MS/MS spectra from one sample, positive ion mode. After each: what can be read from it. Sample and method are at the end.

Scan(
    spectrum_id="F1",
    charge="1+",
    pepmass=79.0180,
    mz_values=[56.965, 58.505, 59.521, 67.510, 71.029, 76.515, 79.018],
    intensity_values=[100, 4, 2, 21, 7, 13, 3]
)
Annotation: Tentative composition C5H3O+. May be an in-source fragment. Some main peaks are unassigned, so the spectrum may be mixed. Retention 0.3 min.

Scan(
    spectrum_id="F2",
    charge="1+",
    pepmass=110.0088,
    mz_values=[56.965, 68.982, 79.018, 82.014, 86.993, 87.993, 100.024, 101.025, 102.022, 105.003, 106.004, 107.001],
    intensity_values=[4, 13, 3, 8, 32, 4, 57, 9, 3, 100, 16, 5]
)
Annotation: Probably not a sample metabolite as such: magnesium adduct ion, MgC3H4NO2+. Retention 0.3 min.

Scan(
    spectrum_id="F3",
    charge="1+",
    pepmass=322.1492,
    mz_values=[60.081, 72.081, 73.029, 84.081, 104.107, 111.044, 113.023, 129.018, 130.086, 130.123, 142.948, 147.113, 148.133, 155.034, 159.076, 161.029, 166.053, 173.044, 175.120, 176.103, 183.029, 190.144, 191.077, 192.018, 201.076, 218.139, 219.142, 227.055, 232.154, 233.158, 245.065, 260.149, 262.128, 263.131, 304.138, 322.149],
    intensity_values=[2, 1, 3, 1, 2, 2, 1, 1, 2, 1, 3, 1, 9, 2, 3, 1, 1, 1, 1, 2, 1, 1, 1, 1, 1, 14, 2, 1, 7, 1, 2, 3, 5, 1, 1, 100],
    label=["C3H10N+", "C4H10N+", "C3H5O2+", "C5H10N+", "C5H14NO+", "C6H7O2+", "C5H5O3+", "C5H5O4+ (C8H19NO4 lost)", "C6H12NO2+ (C7H12O6 lost)", "C7H16NO+ (C6H8O7 lost)", "", "", "C7H18NO2+ (C6H6O6 lost)", "C7H7O4+ (C6H17NO4 lost)", "", "", "", "C7H9O5+ (C6H15NO3 lost)", "", "", "", "C9H20NO3+ (C4H4O5 lost)", "", "", "C9H13O5+ (C4H11NO3 lost)", "C10H20NO4+ (C3H4O4 lost)", "", "C10H11O6+ (C3H13NO2 lost)", "C11H22NO4+ (C2H2O4 lost)", "", "C10H13O7+ (C3H11NO lost)", "C12H22NO5+ (CH2O3 lost)", "C11H20NO6+ (C2H4O2 lost)", "", "C13H22NO7+ (H2O lost)", "precursor"]
)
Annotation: Tentative composition C13H24NO8+. Retention 0.4 min.

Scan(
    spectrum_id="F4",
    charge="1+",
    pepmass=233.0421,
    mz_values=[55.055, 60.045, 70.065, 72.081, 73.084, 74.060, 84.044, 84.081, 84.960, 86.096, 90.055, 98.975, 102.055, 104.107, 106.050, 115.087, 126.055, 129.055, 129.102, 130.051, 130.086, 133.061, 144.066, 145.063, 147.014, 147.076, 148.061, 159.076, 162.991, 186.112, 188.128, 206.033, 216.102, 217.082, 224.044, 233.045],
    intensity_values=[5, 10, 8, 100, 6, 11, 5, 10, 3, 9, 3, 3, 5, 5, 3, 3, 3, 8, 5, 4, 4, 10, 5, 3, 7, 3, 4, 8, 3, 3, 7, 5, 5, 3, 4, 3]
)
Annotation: Tentative composition C10H10NaO5+. Another ion of the same compound would help confirm this. Some main peaks are unassigned, so the spectrum may be mixed. Retention 0.3 min.

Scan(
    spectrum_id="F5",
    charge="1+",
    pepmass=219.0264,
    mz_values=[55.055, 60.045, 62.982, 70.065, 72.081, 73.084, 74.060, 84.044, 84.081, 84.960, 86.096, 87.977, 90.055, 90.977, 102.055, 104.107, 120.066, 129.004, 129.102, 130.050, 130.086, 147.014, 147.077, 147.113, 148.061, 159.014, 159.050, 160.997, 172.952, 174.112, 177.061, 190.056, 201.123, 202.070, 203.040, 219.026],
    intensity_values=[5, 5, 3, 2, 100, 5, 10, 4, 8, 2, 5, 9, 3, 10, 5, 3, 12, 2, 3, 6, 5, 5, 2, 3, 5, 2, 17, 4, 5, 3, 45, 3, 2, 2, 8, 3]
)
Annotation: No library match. Formula: undetermined. Low-mass fragments fit 130.050 C5H8NO3+, 102.055 C4H8NO2+, 74.060 C3H8NO+, 60.045 C2H6NO+. Retention 0.3 min.

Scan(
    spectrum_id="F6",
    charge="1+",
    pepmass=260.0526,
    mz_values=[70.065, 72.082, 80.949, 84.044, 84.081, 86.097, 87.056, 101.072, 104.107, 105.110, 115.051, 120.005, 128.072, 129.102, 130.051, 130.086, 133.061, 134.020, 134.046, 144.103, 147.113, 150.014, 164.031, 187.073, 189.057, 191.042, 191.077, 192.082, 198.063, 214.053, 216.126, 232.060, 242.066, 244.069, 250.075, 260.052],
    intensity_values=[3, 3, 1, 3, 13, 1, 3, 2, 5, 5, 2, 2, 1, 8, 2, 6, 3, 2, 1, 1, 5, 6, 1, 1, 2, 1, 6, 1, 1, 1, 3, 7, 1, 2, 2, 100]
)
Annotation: Tentative composition C8H15KNO6+. Another ion of the same compound would help confirm this. Retention 0.3 min.

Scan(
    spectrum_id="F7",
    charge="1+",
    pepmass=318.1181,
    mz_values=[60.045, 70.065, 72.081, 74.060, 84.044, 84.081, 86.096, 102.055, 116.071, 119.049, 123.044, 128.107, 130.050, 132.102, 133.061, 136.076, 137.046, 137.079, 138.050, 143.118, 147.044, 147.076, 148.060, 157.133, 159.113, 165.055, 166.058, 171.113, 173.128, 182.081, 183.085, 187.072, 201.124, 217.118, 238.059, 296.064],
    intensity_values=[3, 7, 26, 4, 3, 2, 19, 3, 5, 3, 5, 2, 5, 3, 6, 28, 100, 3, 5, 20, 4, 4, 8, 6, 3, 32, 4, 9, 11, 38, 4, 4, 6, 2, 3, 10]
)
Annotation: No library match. Formula: undetermined. Low-mass fragments fit 86.096 C5H12N+, 72.081 C4H10N+, 70.065 C4H8N+. Commonly read as 86.096 (leucine or isoleucine immonium), though other structures fit. Retention 0.5 min.

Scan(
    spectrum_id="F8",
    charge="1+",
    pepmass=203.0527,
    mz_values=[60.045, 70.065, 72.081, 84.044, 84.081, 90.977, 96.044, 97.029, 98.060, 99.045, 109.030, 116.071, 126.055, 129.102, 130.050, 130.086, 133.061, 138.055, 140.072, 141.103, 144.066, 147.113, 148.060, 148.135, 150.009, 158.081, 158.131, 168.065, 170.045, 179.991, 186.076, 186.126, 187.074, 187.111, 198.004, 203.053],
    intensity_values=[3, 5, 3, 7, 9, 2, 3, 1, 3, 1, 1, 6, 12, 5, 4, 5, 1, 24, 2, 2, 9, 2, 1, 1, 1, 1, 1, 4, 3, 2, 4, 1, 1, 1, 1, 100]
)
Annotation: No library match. Formula: undetermined. Low-mass fragments fit 130.050 C5H8NO3+, 84.044 C4H6NO+, 60.045 C2H6NO+. Commonly read as 84.044 (glutamate or glutamine fragment), though other structures fit. Retention 0.3 min.

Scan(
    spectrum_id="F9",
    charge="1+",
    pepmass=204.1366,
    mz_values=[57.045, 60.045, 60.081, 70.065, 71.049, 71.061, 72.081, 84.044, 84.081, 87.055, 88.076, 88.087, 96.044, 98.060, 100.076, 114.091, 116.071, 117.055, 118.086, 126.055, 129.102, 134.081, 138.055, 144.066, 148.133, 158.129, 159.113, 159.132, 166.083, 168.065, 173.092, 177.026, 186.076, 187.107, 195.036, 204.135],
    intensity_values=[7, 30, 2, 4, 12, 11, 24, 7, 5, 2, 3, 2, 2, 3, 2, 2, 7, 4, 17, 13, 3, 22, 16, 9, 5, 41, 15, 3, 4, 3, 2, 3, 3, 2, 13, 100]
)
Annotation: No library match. Formula: undetermined. Low-mass fragments fit 88.076 C4H10NO+, 84.081 C5H10N+, 84.044 C4H6NO+, 72.081 C4H10N+, 70.065 C4H8N+, 60.045 C2H6NO+, 57.045 C2H5N2+. Commonly read as 84.044 (glutamate or glutamine fragment), though other structures fit. Retention 0.4 min.

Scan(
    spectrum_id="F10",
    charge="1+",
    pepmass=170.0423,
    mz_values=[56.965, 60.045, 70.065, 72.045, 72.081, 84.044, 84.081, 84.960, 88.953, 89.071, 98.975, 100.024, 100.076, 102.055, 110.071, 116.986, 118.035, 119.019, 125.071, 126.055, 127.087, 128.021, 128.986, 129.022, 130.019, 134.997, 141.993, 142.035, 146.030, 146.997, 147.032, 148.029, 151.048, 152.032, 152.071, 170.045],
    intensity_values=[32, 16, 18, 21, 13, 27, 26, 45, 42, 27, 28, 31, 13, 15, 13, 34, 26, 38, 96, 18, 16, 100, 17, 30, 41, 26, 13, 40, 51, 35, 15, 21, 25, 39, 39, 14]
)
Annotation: Tentative composition C5H9NNaO4+. Some main peaks are unassigned, so the spectrum may be mixed. Retention 0.4 min.

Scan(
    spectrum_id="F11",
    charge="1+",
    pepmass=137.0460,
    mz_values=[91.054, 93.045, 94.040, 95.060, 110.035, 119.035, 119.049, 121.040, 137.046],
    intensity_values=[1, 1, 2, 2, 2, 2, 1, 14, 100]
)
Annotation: C5H5N4O+; most likely C5H4N4O as [M+H]+. No structure assigned. Retention 0.4 min.

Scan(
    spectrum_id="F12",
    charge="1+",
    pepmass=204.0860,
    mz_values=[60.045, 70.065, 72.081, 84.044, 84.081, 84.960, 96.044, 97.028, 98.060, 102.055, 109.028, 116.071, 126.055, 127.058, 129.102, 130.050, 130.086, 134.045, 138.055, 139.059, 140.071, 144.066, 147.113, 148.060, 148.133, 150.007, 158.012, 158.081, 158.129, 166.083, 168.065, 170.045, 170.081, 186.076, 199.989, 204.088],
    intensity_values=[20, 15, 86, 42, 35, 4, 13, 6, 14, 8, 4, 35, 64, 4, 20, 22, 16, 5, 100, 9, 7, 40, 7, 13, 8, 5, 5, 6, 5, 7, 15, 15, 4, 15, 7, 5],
    label=["C2H6NO+ (C6H8O4 lost)", "C4H8N+ (C4H6O5 lost)", "C4H10N+ (C4H4O5 lost)", "C4H6NO+ (C4H8O4 lost)", "C5H10N+ (C3H4O5 lost)", "", "C5H6NO+ (C3H8O4 lost)", "C5H5O2+ (C3H9NO3 lost)", "C5H8NO+ (C3H6O4 lost)", "C4H8NO2+ (C4H6O3 lost)", "C6H5O2+ (C2H9NO3 lost)", "C5H10NO2+ (C3H4O3 lost)", "C6H8NO2+ (C2H6O3 lost)", "", "", "C5H8NO3+ (C3H6O2 lost)", "C6H12NO2+ (C2H2O3 lost)", "C4H8NO4+ (C4H6O lost)", "C7H8NO2+ (CH6O3 lost)", "", "C7H10NO2+ (CH2O2 + H2O lost)", "C6H10NO3+ (C2H4O2 lost)", "", "C5H10NO4+ (C3H4O lost)", "", "", "", "C7H12NO3+ (CH2O2 lost)", "", "", "C8H10NO3+ (2 H2O lost)", "C7H8NO4+ (CH6O lost)", "", "C8H12NO4+ (H2O lost)", "", "precursor"]
)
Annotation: [M+H-H2O]+ of C8H15NO6; probably N-acetylglucosamine, CC(=O)NC1C(O)OC(CO)C(O)C1O or a near isomer. Likely class: Organooxygen compounds. Retention 0.4 min.
Candidates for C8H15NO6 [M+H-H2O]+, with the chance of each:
N-acetylglucosamine, CC(=O)NC1C(O)OC(CO)C(O)C1O 0.42
N-Acetyl-D-Mannosamine, CC(=O)NC(C=O)C(O)C(O)C(O)CO 0.05
CC(=O)NC1C(O)C(O)OC(CO)C1O 0.04
none of these 0.49

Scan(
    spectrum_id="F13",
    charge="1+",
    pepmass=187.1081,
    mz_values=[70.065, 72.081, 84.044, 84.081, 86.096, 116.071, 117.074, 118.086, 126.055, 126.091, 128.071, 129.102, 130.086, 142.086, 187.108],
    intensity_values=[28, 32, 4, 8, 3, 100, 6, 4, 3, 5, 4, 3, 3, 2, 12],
    label=["C4H8N+ (C4H7NO3 lost)", "C4H10N+ (C4H5NO3 lost)", "", "C5H10N+ (C3H5NO3 lost)", "", "C5H10NO2+ (C3H5NO lost)", "", "C5H12NO2+ (C3H3NO lost)", "", "C7H12NO+ (CH3NO2 lost)", "C6H10NO2+ (C2H5NO lost)", "", "", "", "precursor"]
)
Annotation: [M+H]+ of C8H14N2O3; probably Alanyl-proline, CC(N)C(=O)N1CCCC1C(=O)O or a near isomer. Likely class: Carboxylic acids and derivatives. Retention 0.4 min.
Candidates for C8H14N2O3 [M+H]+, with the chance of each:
Alanyl-proline, CC(N)C(=O)N1CCCC1C(=O)O 0.73
none of these 0.27

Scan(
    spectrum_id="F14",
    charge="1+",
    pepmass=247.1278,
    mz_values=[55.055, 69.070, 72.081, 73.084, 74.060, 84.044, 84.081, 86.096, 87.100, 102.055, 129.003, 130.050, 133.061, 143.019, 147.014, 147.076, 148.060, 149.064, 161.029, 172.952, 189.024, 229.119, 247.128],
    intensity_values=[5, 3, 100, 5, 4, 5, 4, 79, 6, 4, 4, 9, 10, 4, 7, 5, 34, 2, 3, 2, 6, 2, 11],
    label=["C4H7+ (C6H12N2O5 lost)", "", "C4H10N+ (C6H9NO5 lost)", "", "C3H8NO+ (C7H11NO4 lost)", "C4H6NO+ (C6H13NO4 lost)", "", "C5H12N+ (C5H7NO5 lost)", "", "C4H8NO2+ (C6H11NO3 lost)", "", "C5H8NO3+ (C5H11NO2 lost)", "C4H9N2O3+ (C6H10O2 lost)", "", "", "C5H11N2O3+ (C5H8O2 lost)", "C5H10NO4+ (C5H9NO lost)", "", "", "", "", "", "precursor"]
)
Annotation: [M+H]+ of C10H18N2O5; probably Val-Glu, CC(C)C(N)C(=O)NC(CCC(=O)O)C(=O)O or a near isomer. Likely class: Carboxylic acids and derivatives. Retention 0.4 min.
Candidates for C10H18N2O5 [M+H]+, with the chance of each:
Val-Glu, CC(C)C(N)C(=O)NC(CCC(=O)O)C(=O)O 0.71
none of these 0.29

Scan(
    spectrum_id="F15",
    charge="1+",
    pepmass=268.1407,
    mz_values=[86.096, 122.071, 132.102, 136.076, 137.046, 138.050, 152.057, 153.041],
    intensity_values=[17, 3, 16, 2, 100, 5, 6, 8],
    label=["C5H12N+ (C6H6N4O3 lost)", "", "C6H14NO2+ (C5H4N4O lost)", "", "C5H5N4O+ (C6H13NO2 lost)", "", "C5H6N5O+ (C6H12O2 lost)", "C5H5N4O2+ (C6H13NO lost)"]
)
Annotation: C11H18N5O3+; most likely C11H17N5O3 as [M+H]+. No structure assigned. Likely class: Carboxylic acids and derivatives. Retention 0.5 min.

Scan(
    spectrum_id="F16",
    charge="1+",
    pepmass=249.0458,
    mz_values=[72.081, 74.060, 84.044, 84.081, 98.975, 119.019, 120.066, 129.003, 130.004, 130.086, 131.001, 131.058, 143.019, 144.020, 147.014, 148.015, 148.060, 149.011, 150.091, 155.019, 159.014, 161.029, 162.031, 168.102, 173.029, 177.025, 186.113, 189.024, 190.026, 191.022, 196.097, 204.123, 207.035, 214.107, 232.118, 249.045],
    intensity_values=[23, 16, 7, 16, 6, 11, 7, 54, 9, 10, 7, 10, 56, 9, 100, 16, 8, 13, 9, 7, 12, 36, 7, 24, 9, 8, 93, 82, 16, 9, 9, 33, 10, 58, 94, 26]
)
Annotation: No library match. Formula: undetermined. Precursor loses C2H4O2 to 189.024. Retention 0.4 min.

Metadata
Organism: Mus musculus
Acquired on: Q-Exactive
Preparation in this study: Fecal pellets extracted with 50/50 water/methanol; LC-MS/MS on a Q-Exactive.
Sample: extract: 50/50 water/methanol; latitude and longitude as deposited: 32.84 N, 117.26 W; medium: high-fat diet; setting: In chamber; material: feces; dose: 4 weeks; time: collection 8; cage: 10; genotype: LDLR knockout; treatment: intermittent hypoxia (IHH)
Data set: Mouse Fecal Metabolites
